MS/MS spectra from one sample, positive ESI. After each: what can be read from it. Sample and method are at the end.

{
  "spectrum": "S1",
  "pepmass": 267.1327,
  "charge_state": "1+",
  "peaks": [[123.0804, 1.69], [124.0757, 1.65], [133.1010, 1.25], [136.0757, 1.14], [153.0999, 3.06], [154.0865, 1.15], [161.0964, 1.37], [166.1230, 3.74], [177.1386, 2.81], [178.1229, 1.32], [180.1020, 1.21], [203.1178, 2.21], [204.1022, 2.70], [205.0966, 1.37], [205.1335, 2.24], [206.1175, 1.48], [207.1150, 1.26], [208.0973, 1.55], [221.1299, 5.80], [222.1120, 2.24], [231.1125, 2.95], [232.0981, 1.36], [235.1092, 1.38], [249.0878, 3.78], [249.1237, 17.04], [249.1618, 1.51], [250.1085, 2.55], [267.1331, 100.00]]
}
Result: Tentative composition C11H20N2NaO4+. Another ion of the same compound would help confirm this. Retention time: 148 s.

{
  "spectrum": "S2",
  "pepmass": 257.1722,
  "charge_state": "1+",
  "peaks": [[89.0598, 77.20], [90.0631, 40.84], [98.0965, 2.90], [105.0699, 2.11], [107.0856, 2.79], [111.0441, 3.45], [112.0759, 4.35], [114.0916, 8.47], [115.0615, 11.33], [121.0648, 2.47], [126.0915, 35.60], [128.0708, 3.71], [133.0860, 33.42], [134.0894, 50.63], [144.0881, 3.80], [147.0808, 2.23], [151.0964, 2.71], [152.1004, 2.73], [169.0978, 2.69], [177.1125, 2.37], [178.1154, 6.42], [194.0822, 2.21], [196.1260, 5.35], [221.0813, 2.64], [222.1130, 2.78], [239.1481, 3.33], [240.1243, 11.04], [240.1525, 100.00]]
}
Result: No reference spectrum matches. No formula scored well. Small ions: 133.0860 C6H13O3+, 89.0598 C4H9O2+. Retention time: 149 s.

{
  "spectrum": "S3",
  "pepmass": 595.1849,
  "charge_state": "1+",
  "peaks": [[123.1169, 4.20, "C9H15+"], [201.0723, 10.80], [299.1103, 21.64, "C12H20NaO7+"], [303.0540, 4.54], [461.1631, 15.26, "C18H30NaO12+"], [595.1826, 100.00, "C22H36NaO17+ precursor"]]
}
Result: C22H36NaO17+; most likely C22H36O17 as [M+Na]+. No structure assigned. Likely class: Organooxygen compounds. A better scan would help confirm this. Retention time: 150 s.

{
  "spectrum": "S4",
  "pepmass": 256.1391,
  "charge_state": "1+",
  "peaks": [[89.0598, 100.00, "C4H9O2+"], [133.0860, 71.00, "C6H13O3+"], [151.0967, 7.04, "C6H15O4+"], [177.1123, 9.39, "C8H17O4+"], [195.1229, 4.93, "C8H19O5+"], [239.1491, 87.70]]
}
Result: C9H22NO7+; most likely C9H18O7 as [M+NH4]+. No structure assigned. Retention time: 152 s.
Possible structures for C9H18O7 [M+NH4]+ (probability): O=C(O)OCCOCCOCCOCCO (0.47); something else (0.53)

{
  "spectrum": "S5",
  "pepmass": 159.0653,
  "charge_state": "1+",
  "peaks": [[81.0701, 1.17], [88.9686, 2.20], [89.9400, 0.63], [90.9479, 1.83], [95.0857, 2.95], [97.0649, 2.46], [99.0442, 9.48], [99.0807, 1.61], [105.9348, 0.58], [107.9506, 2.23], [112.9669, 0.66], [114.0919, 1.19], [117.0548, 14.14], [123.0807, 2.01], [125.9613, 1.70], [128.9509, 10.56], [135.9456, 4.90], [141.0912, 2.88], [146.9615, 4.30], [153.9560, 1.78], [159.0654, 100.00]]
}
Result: C7H11O4+; most likely C7H10O4 as [M+H]+. No structure assigned. Retention time: 157 s.

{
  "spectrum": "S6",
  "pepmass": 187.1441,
  "peaks": [[81.0702, 3.55], [83.0495, 2.63], [85.0653, 3.56], [90.9479, 2.12], [95.0857, 2.96], [98.0966, 2.72], [99.0999, 4.35], [100.0758, 5.61, "C5H10NO+"], [109.0648, 4.92, "C7H9O+"], [111.0443, 5.80], [112.0759, 2.06], [123.0805, 4.09, "C8H11O+"], [126.0912, 4.11, "C7H12NO+"], [127.0757, 2.61], [127.0949, 13.33], [128.0707, 8.13, "C6H10NO2+"], [128.9510, 3.53], [129.0549, 2.54], [141.0913, 2.79], [142.1228, 73.19, "C8H16NO+"], [151.0751, 3.05], [163.9403, 4.72], [169.0857, 3.46], [170.1177, 100.00, "C9H16NO2+"], [187.1428, 2.46, "C9H19N2O2+ precursor"]]
}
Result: Tentatively N'-propylhexanediamide, CCCNC(=O)CCCCC(N)=O (C9H18N2O2, [M+H]+). Likely class: Fatty Acyls. Retention time: 158 s.
Possible structures for C9H18N2O2 [M+H]+ (probability): N'-propylhexanediamide, CCCNC(=O)CCCCC(N)=O (0.55); something else (0.45)

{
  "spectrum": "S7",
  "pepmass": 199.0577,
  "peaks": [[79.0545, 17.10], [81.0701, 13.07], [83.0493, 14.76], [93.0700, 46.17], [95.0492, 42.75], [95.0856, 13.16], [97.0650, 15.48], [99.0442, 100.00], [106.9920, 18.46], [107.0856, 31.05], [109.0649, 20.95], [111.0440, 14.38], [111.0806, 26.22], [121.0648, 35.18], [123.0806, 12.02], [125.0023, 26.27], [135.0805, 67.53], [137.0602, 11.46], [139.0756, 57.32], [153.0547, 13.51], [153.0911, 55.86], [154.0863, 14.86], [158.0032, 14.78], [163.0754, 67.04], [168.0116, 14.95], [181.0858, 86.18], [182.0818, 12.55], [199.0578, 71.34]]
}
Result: The ion is C7H12NaO5+. Another ion of the same compound would help confirm this. Retention time: 159 s.

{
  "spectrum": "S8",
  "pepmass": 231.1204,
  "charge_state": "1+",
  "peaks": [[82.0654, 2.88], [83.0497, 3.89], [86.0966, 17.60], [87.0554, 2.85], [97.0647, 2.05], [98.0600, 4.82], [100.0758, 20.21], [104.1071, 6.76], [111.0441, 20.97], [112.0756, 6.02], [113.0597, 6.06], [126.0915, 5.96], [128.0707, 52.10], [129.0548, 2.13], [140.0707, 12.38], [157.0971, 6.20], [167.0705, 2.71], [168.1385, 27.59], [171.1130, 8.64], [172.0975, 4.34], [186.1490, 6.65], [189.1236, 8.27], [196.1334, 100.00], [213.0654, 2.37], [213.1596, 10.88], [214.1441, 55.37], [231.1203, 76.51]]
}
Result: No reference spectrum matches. No formula scored well. Small ions: 171.1130 C8H15N2O2+, 157.0971 C7H13N2O2+, 126.0915 C7H12NO+, 112.0756 C6H10NO+, 100.0758 C5H10NO+, 86.0966 C5H12N+. Retention time: 160 s.

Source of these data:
Source given for the study: environmental samples
MS platform: Q Exactive
This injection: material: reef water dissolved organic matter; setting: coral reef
Project: Moorea2021 Diel PearlJam Recharge
Repository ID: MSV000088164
